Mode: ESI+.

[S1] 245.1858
114.0914	100	C6H12NO+ (*C(=O)CCCCCN)
245.1858	90	C12H25N2O3+ precursor
228.1595	83	C12H22NO3+ loss of NH3
132.1019	32	C6H14NO2+ (*NCCCCCC(=O)O)
227.1756	16	C12H23N2O2+ loss of H2O
166.0863	11
212.0918	10
69.0702	9	C5H9+
96.0808	9	C6H10N+
141.1022	7	C7H13N2O+
86.0965	7	C5H12N+ (*CCCCCN)
87.0554	6	C3H7N2O+
187.1076	6	C8H15N2O3+ loss of C4H10
229.1629	5
115.0754	5	C6H11O2+ (*CCCCCC(=O)O)
229.1183	4
79.0544	3
200.1395	3
Annotation: [M+H]+ of C12H24N2O3, probably N-(6-aminohexanoyl)-6-aminohexanoic acid, NCCCCCC(=O)NCCCCCC(=O)O. Class: Fatty Acyls. Confidence 0.72. tR 35 s.
Ranked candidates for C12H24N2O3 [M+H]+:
- 0.72 N-(6-aminohexanoyl)-6-aminohexanoic acid, NCCCCCC(=O)NCCCCCC(=O)O
- 0.28 something else

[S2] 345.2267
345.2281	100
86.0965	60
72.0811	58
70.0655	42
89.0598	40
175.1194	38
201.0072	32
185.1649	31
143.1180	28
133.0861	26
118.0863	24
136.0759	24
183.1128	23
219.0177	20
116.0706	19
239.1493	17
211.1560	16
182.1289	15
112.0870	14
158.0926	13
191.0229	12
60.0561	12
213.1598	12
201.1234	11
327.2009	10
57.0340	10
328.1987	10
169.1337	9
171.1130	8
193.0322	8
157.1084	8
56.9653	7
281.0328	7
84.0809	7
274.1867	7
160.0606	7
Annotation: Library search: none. No formula scored well. Low-mass fragments fit 171.1130 C8H15N2O2+, 169.1337 C9H17N2O+, 157.1084 C6H13N4O+, 143.1180 C7H15N2O+, 136.0759 C8H10NO+, 118.0863 C5H12NO2+, 116.0706 C5H10NO2+, 112.0870 C5H10N3+, 89.0598 C4H9O2+, 86.0965 C5H12N+, 84.0809 C5H10N+, 72.0811 C4H10N+, 70.0655 C4H8N+, 57.0340 C3H5O+. tR 35 s.

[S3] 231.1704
86.0965	100	C5H12N+
72.0811	12	C4H10N+
85.0285	11	C4H5O2+
231.1706	5	C11H23N2O3+ precursor
118.0862	3
Annotation: Tentatively H-Ile-Val-OH, CCC(C)C(N)C(=O)NC(C(=O)O)C(C)C or a related isomer (C11H22N2O3, [M+H]+). Class: Carboxylic acids and derivatives. Confidence 0.52. tR 37 s.
Ranked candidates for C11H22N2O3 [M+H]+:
- 0.52 H-Ile-Val-OH, CCC(C)C(N)C(=O)NC(C(=O)O)C(C)C
- 0.06 Leucylvaline, CC(C)CC(N)C(=O)NC(C(=O)O)C(C)C
- 0.42 something else

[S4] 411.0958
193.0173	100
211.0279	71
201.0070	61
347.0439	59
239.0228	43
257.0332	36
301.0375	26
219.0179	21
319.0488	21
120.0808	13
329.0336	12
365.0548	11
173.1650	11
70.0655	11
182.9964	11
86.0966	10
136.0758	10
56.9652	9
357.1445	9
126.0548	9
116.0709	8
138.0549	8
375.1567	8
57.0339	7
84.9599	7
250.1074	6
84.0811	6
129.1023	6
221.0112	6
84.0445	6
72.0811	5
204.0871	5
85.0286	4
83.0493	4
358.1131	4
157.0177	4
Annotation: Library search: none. Tentative formulas, best first: C16H19N4O7S+, score 0.10. Losses from the precursor: C2H6O to 365.0548. Low-mass fragments fit 173.1650 C9H21N2O+, 138.0549 C7H8NO2+, 136.0758 C8H10NO+, 129.1023 C6H13N2O+, 126.0548 C6H8NO2+, 120.0808 C8H10N+, 116.0709 C5H10NO2+, 86.0966 C5H12N+, 84.0811 C5H10N+, 84.0445 C4H6NO+, 72.0811 C4H10N+, 70.0655 C4H8N+, 57.0339 C3H5O+. tR 38 s.

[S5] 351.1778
136.0620	100
351.1781	62	C14H27N2O8+ precursor
156.1021	54	C8H14NO2+
120.0809	53	C8H10N+
267.1337	42	C13H19N2O4+ loss of CH8O4
82.0653	38	C5H8N+
164.1072	36	C10H14NO+
201.0071	30
57.0340	28	C3H5O+
136.0758	27	C8H10NO+
86.0965	26	C5H12N+
72.0811	25	C4H10N+
121.0649	25	C8H9O+
297.1437	23	C14H21N2O5+ loss of 3 H2O
203.1211	19
83.0493	18	C5H7O+
216.1231	17	C10H18NO4+
142.0863	16	C7H12NO2+
259.0486	16
147.0766	16	C5H11N2O3+
100.0758	15	C5H10NO+
235.1442	15	C13H19N2O2+
116.0706	14	C5H10NO2+
219.0183	14
130.0499	13	C5H8NO3+
70.0655	13	C4H8N+
104.0529	12
249.1230	11	C13H17N2O3+
305.1336	11	C12H21N2O7+ loss of C2H6O
261.1304	10
193.0180	10
84.9598	10
124.0758	9	C7H10NO+
56.9653	9
84.0446	9	C4H6NO+
127.0391	9	C6H7O3+
Annotation: Ion formula probably C14H27N2O8+. This scan alone may not settle the call. Confidence 0.58. tR 38 s.

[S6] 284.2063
239.1491	100	C10H23O6+ loss of C2H7N
89.0598	91	C4H9O2+
133.0860	71
266.1385	36
121.0649	28	C8H9O+
177.1123	12
151.0967	7	C6H15O4+
146.0813	6
103.0390	6	C4H7O3+
240.1519	5
195.1232	5	C8H19O5+ loss of C4H11NO
267.1414	4
Annotation: Ion C12H30NO6+, likely [M+NH4]+ of C12H26O6; structure open. Class: Organooxygen compounds. This scan alone may not settle the call. Confidence 0.86. tR 36 s.
Ranked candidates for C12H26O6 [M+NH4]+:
- 0.49 3,6,9,12,15-Pentaoxaheptadecan-1-ol, CCOCCOCCOCCOCCOCCO
- 0.51 something else

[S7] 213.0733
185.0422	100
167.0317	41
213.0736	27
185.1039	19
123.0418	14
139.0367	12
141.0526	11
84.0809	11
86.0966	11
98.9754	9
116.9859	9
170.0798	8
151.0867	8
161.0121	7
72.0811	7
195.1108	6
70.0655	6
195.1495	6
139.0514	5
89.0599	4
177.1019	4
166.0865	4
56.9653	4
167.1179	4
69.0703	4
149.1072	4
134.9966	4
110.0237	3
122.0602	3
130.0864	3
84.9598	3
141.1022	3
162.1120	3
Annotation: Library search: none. No formula scored well. Losses from the precursor: C2H4 to 185.0422, C2H6O to 167.0317. Low-mass fragments fit 70.0655 C4H8N+. tR 37 s.

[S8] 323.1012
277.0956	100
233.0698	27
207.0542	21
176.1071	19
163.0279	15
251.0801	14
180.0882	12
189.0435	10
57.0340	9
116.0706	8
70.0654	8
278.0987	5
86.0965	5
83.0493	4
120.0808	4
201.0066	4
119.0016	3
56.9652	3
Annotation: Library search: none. Tentative formulas, best first: C10H19N4O6S+, score 0.14. Losses from the precursor: CH2O2 to 277.0956. Low-mass fragments fit 116.0706 C5H10NO2+, 86.0965 C5H12N+, 70.0654 C4H8N+, 57.0340 C3H5O+. tR 37 s.

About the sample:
Species: Homo sapiens
MS platform: Q Exactive
Study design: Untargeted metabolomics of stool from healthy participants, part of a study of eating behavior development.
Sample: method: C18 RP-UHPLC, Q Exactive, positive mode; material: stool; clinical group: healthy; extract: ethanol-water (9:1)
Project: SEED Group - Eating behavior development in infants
